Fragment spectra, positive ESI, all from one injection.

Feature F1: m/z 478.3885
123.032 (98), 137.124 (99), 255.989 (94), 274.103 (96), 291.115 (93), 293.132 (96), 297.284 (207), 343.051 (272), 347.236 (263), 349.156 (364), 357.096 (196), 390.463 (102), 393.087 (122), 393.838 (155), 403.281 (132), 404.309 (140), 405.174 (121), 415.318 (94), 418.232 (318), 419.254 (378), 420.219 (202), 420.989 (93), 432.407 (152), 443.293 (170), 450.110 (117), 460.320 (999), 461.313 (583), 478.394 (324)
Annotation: Tentative composition C29H52NO4+. This scan alone may not settle the call. Some main peaks are unassigned, so the spectrum may be mixed. Retention time: 1243 s.

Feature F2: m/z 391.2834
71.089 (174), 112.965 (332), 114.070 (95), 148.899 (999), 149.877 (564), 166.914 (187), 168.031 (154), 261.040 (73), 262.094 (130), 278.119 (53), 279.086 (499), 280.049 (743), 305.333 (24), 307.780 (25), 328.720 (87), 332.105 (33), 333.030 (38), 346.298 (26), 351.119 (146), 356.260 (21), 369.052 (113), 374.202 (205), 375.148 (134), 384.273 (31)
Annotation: Tentative composition C24H39O4+. This scan alone may not settle the call. Some main peaks are unassigned, so the spectrum may be mixed. Retention time: 1191 s.

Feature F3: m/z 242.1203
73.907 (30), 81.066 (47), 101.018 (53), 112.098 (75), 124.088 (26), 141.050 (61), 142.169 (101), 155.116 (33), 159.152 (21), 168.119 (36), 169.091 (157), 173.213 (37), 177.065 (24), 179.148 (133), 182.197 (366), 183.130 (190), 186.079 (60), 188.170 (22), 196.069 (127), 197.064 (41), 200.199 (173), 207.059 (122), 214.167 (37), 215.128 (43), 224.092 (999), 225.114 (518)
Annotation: Tentative composition C12H20NO2S+. This scan alone may not settle the call. Some main peaks are unassigned, so the spectrum may be mixed. Retention time: 1236 s.

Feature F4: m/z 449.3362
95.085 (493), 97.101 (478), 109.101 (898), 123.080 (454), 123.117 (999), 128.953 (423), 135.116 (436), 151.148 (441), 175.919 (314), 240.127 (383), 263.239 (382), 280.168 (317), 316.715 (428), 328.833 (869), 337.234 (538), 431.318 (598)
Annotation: Tentative composition C26H45N2O4+. This scan alone may not settle the call. Retention time: 1207 s.
Fragment ions: 95.085 C7H11+ | 97.101 C7H13+ | 109.101 C8H13+ | 123.080 C8H11O+ | 123.117 C9H15+ | 151.148 C11H19+ | 240.127 C15H16N2O+• | 280.168 C16H24O4+•
Candidates for C26H44N2O4 [M+H]+, with the chance of each: 19-(2-nitrophenyl)nonadecylcarbamic acid, O=C(O)NCCCCCCCCCCCCCCCCCCCc1ccccc1[N+](=O)[O-] 0.10 | something else 0.90

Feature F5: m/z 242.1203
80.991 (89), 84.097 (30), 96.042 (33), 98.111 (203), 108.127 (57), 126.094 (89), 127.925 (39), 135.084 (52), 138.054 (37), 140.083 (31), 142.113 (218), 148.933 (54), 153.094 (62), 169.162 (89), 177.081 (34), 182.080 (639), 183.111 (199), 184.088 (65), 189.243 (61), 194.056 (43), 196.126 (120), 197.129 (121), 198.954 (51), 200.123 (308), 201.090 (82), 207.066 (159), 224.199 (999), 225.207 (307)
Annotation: Tentative composition C12H20NO2S+. This scan alone may not settle the call. Some main peaks are unassigned, so the spectrum may be mixed. Retention time: 1228 s.

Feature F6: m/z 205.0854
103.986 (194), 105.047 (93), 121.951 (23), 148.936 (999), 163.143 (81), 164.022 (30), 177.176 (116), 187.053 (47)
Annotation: Tentative composition C12H13O3+. This scan alone may not settle the call. Some main peaks are unassigned, so the spectrum may be mixed. Retention time: 1199 s.

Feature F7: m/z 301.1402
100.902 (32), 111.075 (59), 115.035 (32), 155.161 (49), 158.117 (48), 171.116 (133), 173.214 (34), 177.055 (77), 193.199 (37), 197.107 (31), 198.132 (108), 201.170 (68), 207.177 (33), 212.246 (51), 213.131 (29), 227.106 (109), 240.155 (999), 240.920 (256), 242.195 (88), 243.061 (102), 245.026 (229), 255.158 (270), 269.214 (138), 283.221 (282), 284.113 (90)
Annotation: The ion is C16H22NaO4+. This ion alone may not settle the call. Retention time: 1233 s.

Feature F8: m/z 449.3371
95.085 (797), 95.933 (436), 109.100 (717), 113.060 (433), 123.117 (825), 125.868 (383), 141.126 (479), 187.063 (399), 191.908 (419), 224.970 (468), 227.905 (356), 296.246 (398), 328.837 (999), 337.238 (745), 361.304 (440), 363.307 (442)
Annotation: Tentative composition C26H45N2O4+. This scan alone may not settle the call. Retention time: 1191 s.
Fragment ions: 95.085 C7H11+ | 109.100 C8H13+ | 113.060 C6H9O2+ | 123.117 C9H15+ | 187.063 C11H9NO2+• | 337.238 C20H33O4+ | 361.304 C19H41N2O4+ (C7H4 lost)
Candidates for C26H44N2O4 [M+H]+, with the chance of each: 19-(2-nitrophenyl)nonadecylcarbamic acid, O=C(O)NCCCCCCCCCCCCCCCCCCCc1ccccc1[N+](=O)[O-] 0.10 | something else 0.90

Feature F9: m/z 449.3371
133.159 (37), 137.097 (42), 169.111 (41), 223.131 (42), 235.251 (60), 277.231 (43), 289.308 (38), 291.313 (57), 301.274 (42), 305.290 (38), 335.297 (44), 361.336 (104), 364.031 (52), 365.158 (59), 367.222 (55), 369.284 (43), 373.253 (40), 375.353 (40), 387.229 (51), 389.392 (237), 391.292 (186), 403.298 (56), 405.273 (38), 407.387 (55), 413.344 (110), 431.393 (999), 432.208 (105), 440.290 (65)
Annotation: Tentative composition C26H45N2O4+. This scan alone may not settle the call. Some main peaks are unassigned, so the spectrum may be mixed. Retention time: 1193 s.

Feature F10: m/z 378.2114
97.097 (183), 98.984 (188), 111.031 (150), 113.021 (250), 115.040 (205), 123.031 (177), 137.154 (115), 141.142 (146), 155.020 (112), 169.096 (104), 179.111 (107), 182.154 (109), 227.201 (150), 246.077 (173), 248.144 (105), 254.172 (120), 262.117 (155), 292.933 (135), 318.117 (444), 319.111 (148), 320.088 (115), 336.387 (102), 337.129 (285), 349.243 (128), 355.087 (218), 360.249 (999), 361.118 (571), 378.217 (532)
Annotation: Small ions: 115.040 C5H7O3+. Retention time: 1197 s.

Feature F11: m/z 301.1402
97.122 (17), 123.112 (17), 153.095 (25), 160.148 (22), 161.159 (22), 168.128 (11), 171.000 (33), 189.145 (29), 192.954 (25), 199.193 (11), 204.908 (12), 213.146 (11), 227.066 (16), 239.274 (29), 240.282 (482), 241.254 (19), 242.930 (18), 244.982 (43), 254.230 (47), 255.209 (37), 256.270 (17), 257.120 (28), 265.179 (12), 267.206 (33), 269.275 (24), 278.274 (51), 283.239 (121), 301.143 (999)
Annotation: The ion is C16H22NaO4+. This ion alone may not settle the call. Retention time: 1213 s.

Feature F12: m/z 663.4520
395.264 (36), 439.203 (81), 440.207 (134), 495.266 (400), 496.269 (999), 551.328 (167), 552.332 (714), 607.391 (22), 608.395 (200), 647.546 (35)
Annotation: [M+H]+ of C42H63O4P, probably Tris(2,4-di-tert-butylphenyl)phosphate, CC(C)(C)c1ccc(OP(=O)(Oc2ccc(C(C)(C)C)cc2C(C)(C)C)Oc2ccc(C(C)(C)C)cc2C(C)(C)C)c(C(C)(C)C)c1. Class: Organic phosphoric acids and derivatives. Retention time: 1256 s.
Fragment ions: 439.203 C26H32O4P+ | 495.266 C30H40O4P+ | 551.328 C34H48O4P+ | 552.332 C34H49O4P+• | 608.395 C38H57O4P+•
Candidates for C42H63O4P [M+H]+, with the chance of each: Tris(2,4-di-tert-butylphenyl)phosphate, CC(C)(C)c1ccc(OP(=O)(Oc2ccc(C(C)(C)C)cc2C(C)(C)C)Oc2ccc(C(C)(C)C)cc2C(C)(C)C)c(C(C)(C)C)c1 0.81 | something else 0.19

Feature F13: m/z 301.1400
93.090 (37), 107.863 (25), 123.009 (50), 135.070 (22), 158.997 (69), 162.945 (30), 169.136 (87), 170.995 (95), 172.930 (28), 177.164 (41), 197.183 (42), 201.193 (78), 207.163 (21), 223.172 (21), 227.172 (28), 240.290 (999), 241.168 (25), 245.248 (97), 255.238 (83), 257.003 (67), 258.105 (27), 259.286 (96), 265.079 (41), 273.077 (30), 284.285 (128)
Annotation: The ion is C16H22NaO4+. This ion alone may not settle the call. Retention time: 1225 s.

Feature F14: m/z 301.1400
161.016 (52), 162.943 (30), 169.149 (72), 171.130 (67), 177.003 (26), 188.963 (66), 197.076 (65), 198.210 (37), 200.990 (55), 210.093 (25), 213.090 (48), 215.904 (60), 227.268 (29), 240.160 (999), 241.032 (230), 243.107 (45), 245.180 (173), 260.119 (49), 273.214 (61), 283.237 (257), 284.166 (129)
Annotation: The ion is C16H22NaO4+. This ion alone may not settle the call. Retention time: 1247 s.

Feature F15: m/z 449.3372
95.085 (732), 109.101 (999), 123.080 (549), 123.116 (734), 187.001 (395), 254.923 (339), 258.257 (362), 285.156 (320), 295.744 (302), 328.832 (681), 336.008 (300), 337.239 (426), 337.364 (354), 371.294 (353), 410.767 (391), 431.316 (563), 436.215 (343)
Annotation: Tentative composition C26H45N2O4+. Retention time: 1240 s.
Fragment ions: 95.085 C7H11+ | 109.101 C8H13+ | 123.080 C8H11O+ | 123.116 C9H15+ | 337.239 C20H33O4+ | 371.294 C25H39O2+ (CH6N2O2 lost)

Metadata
Acquired on: LTQ Velos ETD
Run type: blank
Method: LC-MS/MS lipidomics, positive mode
Project: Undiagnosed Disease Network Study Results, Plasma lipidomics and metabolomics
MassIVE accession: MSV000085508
